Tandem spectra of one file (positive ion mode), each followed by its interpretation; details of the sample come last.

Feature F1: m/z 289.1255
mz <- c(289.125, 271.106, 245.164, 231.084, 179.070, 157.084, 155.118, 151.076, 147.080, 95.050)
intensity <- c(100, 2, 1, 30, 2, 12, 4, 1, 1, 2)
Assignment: Ion formula probably C11H22NaO7+. This ion alone may not settle the call. Observed at 3.1 min.
Peak assignments: 95.050 C6H7O+; 147.080 C10H11O+; 151.076 C9H11O2+; 157.084 C6H14NaO3+; 179.070 C10H11O3+; 231.084 C8H16NaO6+; 289.125 C11H22NaO7+ (precursor)

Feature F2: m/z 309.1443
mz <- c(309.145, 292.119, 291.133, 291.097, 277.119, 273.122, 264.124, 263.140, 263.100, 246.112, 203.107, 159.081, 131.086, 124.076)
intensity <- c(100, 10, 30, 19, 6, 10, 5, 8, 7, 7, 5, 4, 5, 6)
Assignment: Ion formula C15H21N2O5+; adduct and structure open. Observed at 3.1 min.
Peak assignments: 124.076 C7H10NO+; 131.086 C10H11+; 159.081 C11H11O+; 203.107 C13H15O2+; 246.112 C14H16NO3+; 263.140 C14H19N2O3+; 264.124 C14H18NO4+; 277.119 C14H17N2O4+; 292.119 C15H18NO5+; 309.145 C15H21N2O5+ (precursor)

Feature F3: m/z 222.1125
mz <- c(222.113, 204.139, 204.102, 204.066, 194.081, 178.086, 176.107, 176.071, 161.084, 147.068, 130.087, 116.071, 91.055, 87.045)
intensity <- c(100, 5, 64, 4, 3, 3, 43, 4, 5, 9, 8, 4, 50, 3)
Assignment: Likely formula C12H15NO3 ([M+H]+, ion C12H16NO3+). Observed at 3.1 min.
Peak assignments: 87.045 C4H7O2+; 91.055 C7H7+; 116.071 C5H10NO2+; 130.087 C6H12NO2+; 147.068 C9H9NO+•; 176.071 C10H10NO2+; 176.107 C11H14NO+; 178.086 C10H12NO2+; 194.081 C10H12NO3+; 204.102 C12H14NO2+; 222.113 C12H16NO3+ (precursor)

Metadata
Source given for the study: environmental samples
Mass spectrometer: Q Exactive
Preparation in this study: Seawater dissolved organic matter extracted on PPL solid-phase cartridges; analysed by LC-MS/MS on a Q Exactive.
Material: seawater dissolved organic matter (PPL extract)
Setting: coastal survey (SMART)
Extract: PPL solid phase extraction
Dataset: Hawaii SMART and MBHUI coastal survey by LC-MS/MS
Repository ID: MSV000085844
